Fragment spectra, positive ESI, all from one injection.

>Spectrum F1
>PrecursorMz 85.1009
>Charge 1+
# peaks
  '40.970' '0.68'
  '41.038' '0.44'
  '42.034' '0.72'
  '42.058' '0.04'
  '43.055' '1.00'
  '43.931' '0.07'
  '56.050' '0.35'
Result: Ion formula C6H13+; adduct and structure open. Much of the strong signal is not assigned to this ion. Retention time: 45.5 min.

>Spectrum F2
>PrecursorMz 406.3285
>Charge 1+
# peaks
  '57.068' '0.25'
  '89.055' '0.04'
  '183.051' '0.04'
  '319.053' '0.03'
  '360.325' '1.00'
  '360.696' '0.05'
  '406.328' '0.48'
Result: Mass differences fit CH2O2 to 360.325. Formula candidates: C25H44NO3+ (41% of fragment height). If right, neutral C25H43NO3, [M+H]+. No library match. Retention time: 46.1 min.

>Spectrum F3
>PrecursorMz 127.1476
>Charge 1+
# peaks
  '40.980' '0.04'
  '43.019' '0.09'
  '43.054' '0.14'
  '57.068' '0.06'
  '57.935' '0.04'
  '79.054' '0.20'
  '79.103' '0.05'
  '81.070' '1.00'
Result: Best ion formula, uncertain: C9H19+. This spectrum alone may not be enough to confirm it. Much of the strong signal is not assigned to this ion. Retention time: 46.1 min.

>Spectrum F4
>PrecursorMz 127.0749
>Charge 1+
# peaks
  '41.040' '0.06'
  '43.018' '0.07' (C2H3O+ (C5H8O lost))
  '43.026' '0.14'
  '43.056' '0.67'
  '53.038' '0.09' (C4H5+ (C3H6O2 lost))
  '55.055' '0.14' (C4H7+ (C3H4O2 lost))
  '67.055' '0.13' (C5H7+ (C2H4O2 lost))
  '68.025' '0.05'
  '71.049' '0.14' (C4H7O+ (C3H4O lost))
  '79.053' '0.14' (C6H7+ (CH4O2 lost))
  '81.070' '1.00' (C6H9+ (CH2O2 lost))
  '85.052' '0.12'
  '99.081' '0.14' (C6H11O+ (CO lost))
Result: Ion C7H11O2+, likely [M+H]+ of C7H10O2; structure open. Estimated probability 0.88. Retention time: 45.9 min.

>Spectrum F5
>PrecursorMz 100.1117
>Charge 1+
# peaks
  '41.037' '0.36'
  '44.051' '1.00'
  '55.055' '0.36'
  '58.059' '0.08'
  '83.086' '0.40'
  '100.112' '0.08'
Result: Ion formula C6H14N+; adduct and structure open. This scan alone may not settle the call. Retention time: 45.6 min.

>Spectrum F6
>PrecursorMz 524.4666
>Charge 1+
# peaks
  '45.046' '0.05'
  '55.055' '0.12' (C4H7+)
  '83.086' '0.11' (C6H11+)
  '85.098' '0.04'
  '100.113' '1.00' (C6H14N+)
  '229.179' '0.03'
  '441.787' '0.03'
Result: Best ion formula, uncertain: C32H62NO4+. Estimated probability 0.57. Retention time: 45.9 min.

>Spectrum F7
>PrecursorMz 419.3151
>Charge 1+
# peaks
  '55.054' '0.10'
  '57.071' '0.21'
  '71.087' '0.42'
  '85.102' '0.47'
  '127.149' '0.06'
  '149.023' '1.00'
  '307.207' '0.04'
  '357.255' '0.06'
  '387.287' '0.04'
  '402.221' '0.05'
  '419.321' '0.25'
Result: Low-mass fragments fit 127.149 C9H19+, 85.102 C6H13+, 57.071 C4H9+, 55.054 C4H7+. No formula scored well. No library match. Retention time: 45.7 min.

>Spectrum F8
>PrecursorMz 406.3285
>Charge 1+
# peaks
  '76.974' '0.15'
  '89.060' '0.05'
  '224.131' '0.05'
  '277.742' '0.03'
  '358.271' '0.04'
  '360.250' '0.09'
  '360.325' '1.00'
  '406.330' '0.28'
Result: Mass differences fit CH2O2 to 360.325. Low-mass fragments fit 89.060 C4H9O2+. Formula candidates: C25H44NO3+ (50% of fragment height). If right, neutral C25H43NO3, [M+H]+. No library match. Retention time: 45.5 min.

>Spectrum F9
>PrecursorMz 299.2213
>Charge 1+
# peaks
  '57.068' '0.08'
  '71.086' '1.00' (C5H11+)
  '81.071' '0.79' (C6H9+)
  '81.111' '0.03'
  '99.948' '0.27'
  '99.968' '0.04'
  '109.051' '0.30'
  '109.063' '0.50'
  '127.077' '0.57'
  '154.083' '0.04'
  '155.071' '0.46' (C8H11O3+ (C9H20O lost))
  '239.127' '0.18'
  '282.257' '0.11'
Result: Best ion formula, uncertain: C17H31O4+. This spectrum alone may not be enough to confirm it. Estimated probability 0.55. Retention time: 46.7 min.

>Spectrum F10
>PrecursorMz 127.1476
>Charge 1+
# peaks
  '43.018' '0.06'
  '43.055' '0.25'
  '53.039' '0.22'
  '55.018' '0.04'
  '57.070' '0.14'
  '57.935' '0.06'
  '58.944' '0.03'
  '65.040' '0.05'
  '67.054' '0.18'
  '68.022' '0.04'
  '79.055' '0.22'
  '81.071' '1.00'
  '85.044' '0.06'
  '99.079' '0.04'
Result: Ion formula C9H19+; adduct and structure open. Much of the strong signal is not assigned to this ion. Retention time: 46.7 min.

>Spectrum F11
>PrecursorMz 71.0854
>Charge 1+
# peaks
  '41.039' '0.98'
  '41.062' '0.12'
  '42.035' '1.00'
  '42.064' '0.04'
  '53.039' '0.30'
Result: Ion formula C5H11+; adduct and structure open. Possibly formed in the source. Much of the strong signal is not assigned to this ion. Retention time: 46.0 min.

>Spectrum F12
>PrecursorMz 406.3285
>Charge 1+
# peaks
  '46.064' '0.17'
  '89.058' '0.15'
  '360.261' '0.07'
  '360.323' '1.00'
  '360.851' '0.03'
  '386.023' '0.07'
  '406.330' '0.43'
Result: Mass differences fit CH2O2 to 360.323. Formula candidates: C20H44N3O5+ (61% of fragment height). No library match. Retention time: 46.6 min.

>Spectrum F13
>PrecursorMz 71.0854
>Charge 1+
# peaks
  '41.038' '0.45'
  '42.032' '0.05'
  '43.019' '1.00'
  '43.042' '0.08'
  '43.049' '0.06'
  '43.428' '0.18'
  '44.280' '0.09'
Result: Ion formula C5H11+; adduct and structure open. Much of the strong signal is not assigned to this ion. Retention time: 46.7 min.

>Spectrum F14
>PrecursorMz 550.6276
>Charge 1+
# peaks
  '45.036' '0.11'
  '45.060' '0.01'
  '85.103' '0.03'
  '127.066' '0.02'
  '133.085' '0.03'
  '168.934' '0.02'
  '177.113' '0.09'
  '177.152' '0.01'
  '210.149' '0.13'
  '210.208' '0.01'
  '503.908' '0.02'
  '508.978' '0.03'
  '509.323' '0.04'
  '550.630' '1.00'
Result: Best ion formula, uncertain: C38H80N+. Retention time: 46.6 min.

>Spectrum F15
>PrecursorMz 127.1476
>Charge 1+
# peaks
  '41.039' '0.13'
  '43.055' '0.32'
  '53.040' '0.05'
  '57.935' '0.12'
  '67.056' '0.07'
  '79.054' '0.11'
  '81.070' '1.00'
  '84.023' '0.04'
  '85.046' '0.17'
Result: Ion formula C9H19+; adduct and structure open. Much of the strong signal is not assigned to this ion. Retention time: 45.5 min.

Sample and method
Sample origin: Homo sapiens
Mass spectrometer: 6545 Q-TOF LC/MS
Sample: blank injection
Study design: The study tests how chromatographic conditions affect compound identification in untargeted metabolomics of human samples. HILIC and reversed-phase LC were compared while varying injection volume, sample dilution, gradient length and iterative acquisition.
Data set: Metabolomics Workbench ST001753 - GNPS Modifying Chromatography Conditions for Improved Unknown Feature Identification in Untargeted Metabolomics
Tags: GNPS
MassIVE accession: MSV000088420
